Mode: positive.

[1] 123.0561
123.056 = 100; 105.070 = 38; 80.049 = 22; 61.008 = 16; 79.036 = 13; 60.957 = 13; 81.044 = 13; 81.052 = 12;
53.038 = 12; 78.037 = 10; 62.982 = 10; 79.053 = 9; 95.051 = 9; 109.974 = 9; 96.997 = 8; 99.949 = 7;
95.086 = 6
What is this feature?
Small ions: 81.044 C4H5N2+, 80.049 C5H6N+. It comes off at 26.2 min.

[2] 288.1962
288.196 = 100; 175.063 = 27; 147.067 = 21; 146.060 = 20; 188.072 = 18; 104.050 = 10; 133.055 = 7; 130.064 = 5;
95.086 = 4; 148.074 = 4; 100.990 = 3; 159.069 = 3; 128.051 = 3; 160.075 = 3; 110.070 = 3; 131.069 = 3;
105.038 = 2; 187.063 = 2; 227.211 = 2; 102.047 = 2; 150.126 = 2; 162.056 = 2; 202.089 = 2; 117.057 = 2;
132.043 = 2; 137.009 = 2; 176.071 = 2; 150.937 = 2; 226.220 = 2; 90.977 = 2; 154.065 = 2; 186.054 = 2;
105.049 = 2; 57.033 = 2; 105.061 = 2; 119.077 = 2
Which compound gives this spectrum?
Small ions: 104.050 C7H6N+, 95.086 C7H11+. It comes off at 26.3 min.

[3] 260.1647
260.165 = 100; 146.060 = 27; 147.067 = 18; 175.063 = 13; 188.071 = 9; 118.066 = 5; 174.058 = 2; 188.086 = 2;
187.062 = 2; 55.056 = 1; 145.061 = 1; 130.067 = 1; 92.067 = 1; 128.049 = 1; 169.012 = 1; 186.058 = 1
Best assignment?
Tentatively 2-heptyl-3-hydroxy-4(1H)-Quinolone, CCCCCCCc1nc2ccccc2c(O)c1O (C16H21NO2, [M+H]+). Class: Quinolines and derivatives. It comes off at 26.4 min.
Peaks:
260.165 = precursor
188.071 = C11H10NO2+ (loss of C5H12)
175.063 = C10H9NO2+•
147.067 = C9H9NO+•
146.060 = C9H8NO+
118.066 = C8H8N+
Candidates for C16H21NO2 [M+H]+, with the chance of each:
2-heptyl-3-hydroxy-4(1H)-Quinolone, CCCCCCCc1nc2ccccc2c(O)c1O 0.69
other 0.31

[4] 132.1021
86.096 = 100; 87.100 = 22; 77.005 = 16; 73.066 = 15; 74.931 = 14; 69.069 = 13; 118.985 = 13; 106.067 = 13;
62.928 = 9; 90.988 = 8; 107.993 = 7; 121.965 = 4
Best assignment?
Tentative composition C6H14NO2+. The call may need more than this one scan. It comes off at 26.4 min.

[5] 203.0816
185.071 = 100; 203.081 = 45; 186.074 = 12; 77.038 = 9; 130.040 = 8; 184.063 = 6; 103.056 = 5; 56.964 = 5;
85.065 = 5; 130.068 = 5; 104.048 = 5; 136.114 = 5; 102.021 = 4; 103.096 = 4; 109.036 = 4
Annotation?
[M+H]+ of C11H10N2O2, probably Vasicinone, O=c1c2ccccc2nc2n1CCC2O. Class: Diazanaphthalenes. This scan alone may not settle the call. It comes off at 26.5 min.
Peaks:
203.081 = precursor
185.071 = C11H9N2O+ (loss of H2O)
77.038 = C6H5+ phenyl
Candidates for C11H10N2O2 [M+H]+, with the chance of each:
Vasicinone, O=c1c2ccccc2nc2n1CCC2O 0.81
other 0.19

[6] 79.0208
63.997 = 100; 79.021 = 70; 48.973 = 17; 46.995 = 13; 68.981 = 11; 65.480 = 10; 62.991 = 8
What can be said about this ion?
[M+H]+ of C2H6OS, probably Dimethyl sulfoxide, C[S+](C)[O-]. It comes off at 26.6 min.
Peaks:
79.021 = precursor
62.991 = CH3OS+ (loss of CH4)
48.973 = HOS+ (loss of C2H6)
46.995 = CH3S+ (loss of CH4O)
Candidates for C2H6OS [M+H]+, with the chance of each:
Dimethyl sulfoxide, C[S+](C)[O-] 0.76
other 0.24

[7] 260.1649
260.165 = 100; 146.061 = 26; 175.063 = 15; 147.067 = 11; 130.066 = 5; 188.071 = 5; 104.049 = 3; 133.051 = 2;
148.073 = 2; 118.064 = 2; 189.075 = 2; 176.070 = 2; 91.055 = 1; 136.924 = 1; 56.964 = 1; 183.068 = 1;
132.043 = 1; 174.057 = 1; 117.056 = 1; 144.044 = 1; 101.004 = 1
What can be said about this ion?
Small ions: 91.055 C7H7+. It comes off at 27.0 min.

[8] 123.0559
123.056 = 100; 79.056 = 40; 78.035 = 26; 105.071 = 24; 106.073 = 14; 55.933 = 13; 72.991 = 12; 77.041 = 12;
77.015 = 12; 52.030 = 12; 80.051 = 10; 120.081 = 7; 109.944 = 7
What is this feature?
Losses from the precursor: HNCO to 80.051, CH3NO to 78.035. It comes off at 27.1 min.

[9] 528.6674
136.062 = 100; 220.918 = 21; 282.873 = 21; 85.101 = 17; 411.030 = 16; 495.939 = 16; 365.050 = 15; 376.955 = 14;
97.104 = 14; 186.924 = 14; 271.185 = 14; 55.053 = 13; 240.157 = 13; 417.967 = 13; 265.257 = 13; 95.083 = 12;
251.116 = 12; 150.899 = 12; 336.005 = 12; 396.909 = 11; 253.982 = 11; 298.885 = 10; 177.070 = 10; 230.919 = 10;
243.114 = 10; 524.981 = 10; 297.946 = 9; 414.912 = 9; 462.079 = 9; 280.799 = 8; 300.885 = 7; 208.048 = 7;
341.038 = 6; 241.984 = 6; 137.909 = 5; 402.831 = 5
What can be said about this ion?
Small ions: 136.062 C5H6N5+, 85.101 C6H13+. Possible markers: 136.062 (protonated adenine). It comes off at 27.3 min.

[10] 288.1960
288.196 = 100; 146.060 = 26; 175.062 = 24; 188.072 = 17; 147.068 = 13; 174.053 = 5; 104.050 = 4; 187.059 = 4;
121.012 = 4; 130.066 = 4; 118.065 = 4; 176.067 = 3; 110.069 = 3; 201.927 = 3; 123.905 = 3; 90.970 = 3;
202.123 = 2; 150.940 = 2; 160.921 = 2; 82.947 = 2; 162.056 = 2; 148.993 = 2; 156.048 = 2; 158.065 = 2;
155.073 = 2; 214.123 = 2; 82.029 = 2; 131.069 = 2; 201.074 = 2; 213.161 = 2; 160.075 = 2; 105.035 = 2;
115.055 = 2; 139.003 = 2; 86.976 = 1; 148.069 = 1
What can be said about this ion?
Tentative composition C18H26NO2+. The call may need more than this one scan. It comes off at 27.4 min.
Peaks:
288.196 = precursor
214.123 = C14H16NO+ (loss of C4H10O)
202.123 = C13H16NO+ (loss of C5H10O)
188.072 = C11H10NO2+
175.062 = C10H9NO2+•
162.056 = C9H8NO2+
147.068 = C9H9NO+•
146.060 = C9H8NO+
130.066 = C9H8N+
118.065 = C8H8N+
115.055 = C9H7+
105.035 = C7H5O+
104.050 = C7H6N+
82.029 = C4H4NO+

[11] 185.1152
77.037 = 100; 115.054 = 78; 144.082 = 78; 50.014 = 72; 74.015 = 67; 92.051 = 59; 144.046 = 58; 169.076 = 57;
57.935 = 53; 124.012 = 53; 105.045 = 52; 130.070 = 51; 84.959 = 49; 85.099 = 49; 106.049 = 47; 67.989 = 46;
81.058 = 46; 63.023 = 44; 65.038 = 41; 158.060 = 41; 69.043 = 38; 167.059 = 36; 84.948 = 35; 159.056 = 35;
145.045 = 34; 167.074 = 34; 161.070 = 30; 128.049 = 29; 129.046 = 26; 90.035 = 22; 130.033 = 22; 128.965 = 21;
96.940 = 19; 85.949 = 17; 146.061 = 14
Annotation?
Small ions: 65.038 C5H5+. It comes off at 27.5 min.

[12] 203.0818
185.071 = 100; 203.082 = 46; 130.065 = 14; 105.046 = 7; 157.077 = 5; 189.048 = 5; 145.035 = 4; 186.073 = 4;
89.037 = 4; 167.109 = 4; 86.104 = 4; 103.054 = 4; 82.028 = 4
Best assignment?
[M+H]+ of C11H10N2O2, probably Vasicinone, O=c1c2ccccc2nc2n1CCC2O. Class: Diazanaphthalenes. This scan alone may not settle the call. It comes off at 27.6 min.
Peaks:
203.082 = precursor
185.071 = C11H9N2O+ (loss of H2O)
157.077 = C10H9N2+ (loss of CH2O2)
130.065 = C9H8N+ (loss of C2H3NO2)
105.046 = C6H5N2+ (loss of C5H6O2)
103.054 = C8H7+
Candidates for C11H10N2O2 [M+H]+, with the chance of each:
Vasicinone, O=c1c2ccccc2nc2n1CCC2O 0.81
other 0.19

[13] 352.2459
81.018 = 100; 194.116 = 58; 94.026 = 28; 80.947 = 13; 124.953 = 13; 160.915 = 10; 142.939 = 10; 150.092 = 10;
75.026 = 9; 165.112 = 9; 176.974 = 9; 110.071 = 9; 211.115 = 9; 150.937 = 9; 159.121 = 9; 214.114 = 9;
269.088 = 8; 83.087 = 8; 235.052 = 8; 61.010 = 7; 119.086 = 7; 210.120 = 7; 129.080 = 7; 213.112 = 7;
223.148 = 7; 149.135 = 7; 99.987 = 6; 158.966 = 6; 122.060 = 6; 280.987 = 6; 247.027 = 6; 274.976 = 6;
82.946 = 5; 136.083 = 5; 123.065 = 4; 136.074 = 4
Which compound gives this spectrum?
Tentative composition C18H35NNaO4+. It comes off at 28.1 min.
Peaks:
213.112 = C11H17O4+
194.116 = C9H17NNaO2+
165.112 = C7H17O4+
150.092 = C9H12NO+
136.074 = C6H11NNaO+
123.065 = C4H11O4+
122.060 = C7H8NO+
119.086 = C9H11+
94.026 = C3H5NNaO+
81.018 = CH5O4+

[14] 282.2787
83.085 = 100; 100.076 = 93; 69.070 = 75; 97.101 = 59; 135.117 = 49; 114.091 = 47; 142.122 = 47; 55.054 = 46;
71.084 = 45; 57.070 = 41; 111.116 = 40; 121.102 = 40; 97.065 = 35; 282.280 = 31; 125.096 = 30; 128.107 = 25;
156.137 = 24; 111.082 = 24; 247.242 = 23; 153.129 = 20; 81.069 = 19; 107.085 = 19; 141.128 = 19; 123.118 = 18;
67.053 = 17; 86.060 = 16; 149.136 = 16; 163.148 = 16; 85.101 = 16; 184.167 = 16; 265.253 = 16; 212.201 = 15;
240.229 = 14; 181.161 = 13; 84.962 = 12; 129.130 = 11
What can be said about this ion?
Tentatively the lipid FA 18:1 amide (C18H35NO, [M+H]+). It comes off at 28.2 min.
Peaks:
282.280 = precursor
265.253 = C18H33O+ (loss of NH3)
247.242 = C18H31+ (loss of H2O + NH3)
212.201 = C13H26NO+ (loss of C5H10)
141.128 = C9H17O+
135.117 = C10H15+
128.107 = C7H14NO+
125.096 = C8H13O+
121.102 = C9H13+
114.091 = C6H12NO+
111.116 = C8H15+
107.085 = C8H11+
100.076 = C5H10NO+
97.101 = C7H13+
97.065 = C6H9O+
86.060 = C4H8NO+
85.101 = C6H13+
83.085 = C6H11+
81.069 = C6H9+
69.070 = C5H9+
57.070 = C4H9+
55.054 = C4H7+

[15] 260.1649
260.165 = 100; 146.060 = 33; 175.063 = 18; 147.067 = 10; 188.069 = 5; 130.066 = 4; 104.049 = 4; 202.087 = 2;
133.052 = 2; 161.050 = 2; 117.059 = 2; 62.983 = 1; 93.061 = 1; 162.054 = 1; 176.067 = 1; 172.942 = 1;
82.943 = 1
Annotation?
Small ions: 130.066 C9H8N+, 104.049 C7H6N+. It comes off at 28.3 min.

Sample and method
Species: Pseudomonas aeruginosa
Mass spectrometer: timsTOF Pro
Sample: method: reversed-phase C18 LC-MS, ESI positive, timsTOF Pro; material: bacterial cell pellet; medium: LB medium; strain: isolate MHH17704; time: grown to OD600 about 2; extract: methanol
Project: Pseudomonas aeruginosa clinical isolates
